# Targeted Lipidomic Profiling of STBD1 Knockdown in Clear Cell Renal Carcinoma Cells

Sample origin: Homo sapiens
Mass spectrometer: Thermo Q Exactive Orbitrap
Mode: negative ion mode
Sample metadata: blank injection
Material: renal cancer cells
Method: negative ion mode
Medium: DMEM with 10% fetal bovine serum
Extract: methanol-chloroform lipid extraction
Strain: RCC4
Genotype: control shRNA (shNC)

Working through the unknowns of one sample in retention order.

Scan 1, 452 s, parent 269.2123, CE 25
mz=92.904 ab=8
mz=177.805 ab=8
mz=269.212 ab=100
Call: Ion formula C16H29O3-; adduct and structure open. This scan alone may not settle the call.

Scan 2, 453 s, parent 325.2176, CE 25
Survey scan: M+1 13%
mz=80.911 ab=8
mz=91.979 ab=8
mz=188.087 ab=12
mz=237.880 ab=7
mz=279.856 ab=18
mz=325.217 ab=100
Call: Tentative composition C22H29O2-. This scan alone may not settle the call.

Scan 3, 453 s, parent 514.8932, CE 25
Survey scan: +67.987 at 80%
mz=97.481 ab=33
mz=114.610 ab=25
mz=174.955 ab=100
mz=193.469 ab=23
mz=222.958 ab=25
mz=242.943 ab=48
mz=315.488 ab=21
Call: Likely inorganic or metal-containing ion. This scan alone may not settle the call. Estimated probability 0.78.

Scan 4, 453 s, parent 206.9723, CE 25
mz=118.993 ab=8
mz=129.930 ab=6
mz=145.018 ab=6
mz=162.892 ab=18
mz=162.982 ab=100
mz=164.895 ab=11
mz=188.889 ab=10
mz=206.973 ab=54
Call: Likely inorganic or metal-containing ion. Estimated probability 0.80.

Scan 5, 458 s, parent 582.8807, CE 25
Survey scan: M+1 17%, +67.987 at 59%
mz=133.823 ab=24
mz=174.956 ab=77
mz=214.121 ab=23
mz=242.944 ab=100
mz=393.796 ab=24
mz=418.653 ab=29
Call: Likely inorganic or metal-containing ion. Estimated probability 0.65.

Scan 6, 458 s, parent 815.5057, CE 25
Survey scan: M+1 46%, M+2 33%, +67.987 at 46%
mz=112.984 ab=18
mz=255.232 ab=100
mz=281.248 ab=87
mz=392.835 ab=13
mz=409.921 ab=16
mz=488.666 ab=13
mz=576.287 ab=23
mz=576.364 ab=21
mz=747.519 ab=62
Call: Tentative composition C41H77NaO12P-.
Annotated peaks: 255.232 C16H31O2- | 281.248 C18H33O2- | 747.519 C40H76O10P- loss of CHNaO2

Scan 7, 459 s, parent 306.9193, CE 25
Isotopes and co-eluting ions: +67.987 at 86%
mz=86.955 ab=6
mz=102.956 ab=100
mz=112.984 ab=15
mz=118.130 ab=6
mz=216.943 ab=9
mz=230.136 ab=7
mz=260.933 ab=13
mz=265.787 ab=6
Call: Likely inorganic or metal-containing ion. Estimated probability 0.80.

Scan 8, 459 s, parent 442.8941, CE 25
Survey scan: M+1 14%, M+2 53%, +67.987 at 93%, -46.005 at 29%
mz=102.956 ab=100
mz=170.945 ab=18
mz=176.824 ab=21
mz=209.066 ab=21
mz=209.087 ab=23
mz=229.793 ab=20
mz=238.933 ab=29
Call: Likely inorganic or metal-containing ion. This scan alone may not settle the call. Estimated probability 0.78.

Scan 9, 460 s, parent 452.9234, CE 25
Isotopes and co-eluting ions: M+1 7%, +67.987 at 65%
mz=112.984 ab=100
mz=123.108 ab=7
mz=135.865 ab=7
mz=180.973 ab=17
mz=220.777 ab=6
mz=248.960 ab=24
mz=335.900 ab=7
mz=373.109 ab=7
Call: Likely inorganic or metal-containing ion. Estimated probability 0.80.

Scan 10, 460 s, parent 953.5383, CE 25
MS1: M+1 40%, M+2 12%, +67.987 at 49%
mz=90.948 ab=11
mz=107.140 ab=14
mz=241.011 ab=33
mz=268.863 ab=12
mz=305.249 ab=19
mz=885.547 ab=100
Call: Tentative composition C48H83NaO15P-. This ion alone may not settle the call. Estimated probability 0.57.
Annotated peaks: 305.249 C20H33O2-

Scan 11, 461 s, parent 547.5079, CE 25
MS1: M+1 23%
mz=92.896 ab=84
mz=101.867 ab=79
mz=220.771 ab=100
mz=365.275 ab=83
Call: Likely inorganic or metal-containing ion. Estimated probability 0.65.

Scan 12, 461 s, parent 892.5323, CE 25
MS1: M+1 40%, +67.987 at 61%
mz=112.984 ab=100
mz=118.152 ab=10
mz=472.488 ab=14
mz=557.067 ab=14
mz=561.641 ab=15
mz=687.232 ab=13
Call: Tentative composition C46H80NNaO12P-. This ion alone may not settle the call.

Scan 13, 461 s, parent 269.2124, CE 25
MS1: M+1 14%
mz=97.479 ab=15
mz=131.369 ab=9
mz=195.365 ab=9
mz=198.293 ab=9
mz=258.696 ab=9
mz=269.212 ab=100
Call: Ion formula C16H29O3-; adduct and structure open. This scan alone may not settle the call.

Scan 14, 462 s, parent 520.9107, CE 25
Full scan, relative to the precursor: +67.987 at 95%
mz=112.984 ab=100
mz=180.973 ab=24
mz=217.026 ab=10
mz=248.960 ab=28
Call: Likely inorganic or metal-containing ion. Estimated probability 0.80.

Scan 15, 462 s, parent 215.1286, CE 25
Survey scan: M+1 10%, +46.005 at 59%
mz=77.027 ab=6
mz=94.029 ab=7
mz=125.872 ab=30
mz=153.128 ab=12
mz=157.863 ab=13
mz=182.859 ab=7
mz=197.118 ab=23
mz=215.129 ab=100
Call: Tentative composition C11H19O4-. This spectrum alone may not be enough to confirm it.

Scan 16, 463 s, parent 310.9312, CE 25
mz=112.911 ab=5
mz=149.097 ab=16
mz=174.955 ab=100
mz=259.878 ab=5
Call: Likely inorganic or metal-containing ion. Estimated probability 0.65. The spectrum may be mixed.

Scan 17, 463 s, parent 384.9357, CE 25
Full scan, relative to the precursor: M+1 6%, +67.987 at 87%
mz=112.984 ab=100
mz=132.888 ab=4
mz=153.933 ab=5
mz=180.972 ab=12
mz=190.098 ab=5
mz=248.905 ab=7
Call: Likely salt cluster ion: C6O6F9Na2-. Estimated probability 0.94.

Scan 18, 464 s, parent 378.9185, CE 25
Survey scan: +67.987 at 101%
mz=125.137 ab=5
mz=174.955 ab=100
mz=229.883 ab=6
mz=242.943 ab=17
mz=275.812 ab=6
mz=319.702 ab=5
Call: Likely inorganic or metal-containing ion. Estimated probability 0.65.

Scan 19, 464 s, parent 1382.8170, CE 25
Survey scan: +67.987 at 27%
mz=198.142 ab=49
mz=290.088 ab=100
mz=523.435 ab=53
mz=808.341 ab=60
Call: Ion C67H120N3O26-, likely [M-H]- of C67H121N3O26; structure open. Estimated probability 0.82.
Annotated peaks: 198.142 C15H18-• | 290.088 C11H16NO8-
Structure candidates for C67H121N3O26 [M-H]-, most likely first: GM2 d18:1/18:0, CCCCCCCCCCCCCC=CC(O)C(COC1OC(CO)C(OC2OC(CO)C(OC3OC(CO)C(O)C(O)C3NC(C)=O)C(OC3(C(=O)O)CC(O)C(NC(C)=O)C(C(O)C(O)CO)O3)C2O)C(O)C1O)NC(=O)CCCCCCCCCCCCCCCCC 43% | CCCCCCCCCCCCCC=CC(O)C(COC1OC(CO)C(OC2OC(CO)C(OC3OC(COC4(C(=O)O)CC(O)C(NC(C)=O)C(C(O)C(O)CO)O4)C(O)C(O)C3NC(C)=O)C(O)C2O)C(O)C1O)NC(=O)CCCCCCCCCCCCCCCCC 8% | GM2 d20:1/16:0, CCCCCCCCCCCCCCCC=CC(O)C(COC1OC(CO)C(OC2OC(CO)C(OC3OC(CO)C(O)C(O)C3NC(C)=O)C(OC3(C(=O)O)CC(O)C(NC(C)=O)C(C(O)C(O)CO)O3)C2O)C(O)C1O)NC(=O)CCCCCCCCCCCCCCC 5% | GM2 d18:0/18:1, CCCCCCCCC=CCCCCCCCC(=O)NC(COC1OC(CO)C(OC2OC(CO)C(OC3OC(CO)C(O)C(O)C3NC(C)=O)C(OC3(C(=O)O)CC(O)C(NC(C)=O)C(C(O)C(O)CO)O3)C2O)C(O)C1O)C(O)CCCCCCCCCCCCCCC 4% | none of these 40%

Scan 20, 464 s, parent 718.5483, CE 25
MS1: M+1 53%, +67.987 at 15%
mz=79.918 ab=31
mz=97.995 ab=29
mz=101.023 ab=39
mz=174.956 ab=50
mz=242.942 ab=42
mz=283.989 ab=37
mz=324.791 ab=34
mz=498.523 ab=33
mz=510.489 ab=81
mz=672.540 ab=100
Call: Ion C39H76NO10-, likely [M+HCOO]- of C38H75NO8; structure open. Much of the strong signal is not assigned to this ion.

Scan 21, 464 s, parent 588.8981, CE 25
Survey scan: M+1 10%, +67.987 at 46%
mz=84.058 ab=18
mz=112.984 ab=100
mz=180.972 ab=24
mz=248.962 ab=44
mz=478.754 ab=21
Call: Likely inorganic or metal-containing ion. Estimated probability 0.80.

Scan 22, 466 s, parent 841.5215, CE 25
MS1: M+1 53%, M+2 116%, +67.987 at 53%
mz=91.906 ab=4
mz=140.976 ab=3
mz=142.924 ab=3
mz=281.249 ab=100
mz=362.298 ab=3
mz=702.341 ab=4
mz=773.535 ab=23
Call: Tentative composition C43H79NaO12P-.
Annotated peaks: 281.249 C18H33O2- | 773.535 C42H78O10P- loss of CHNaO2
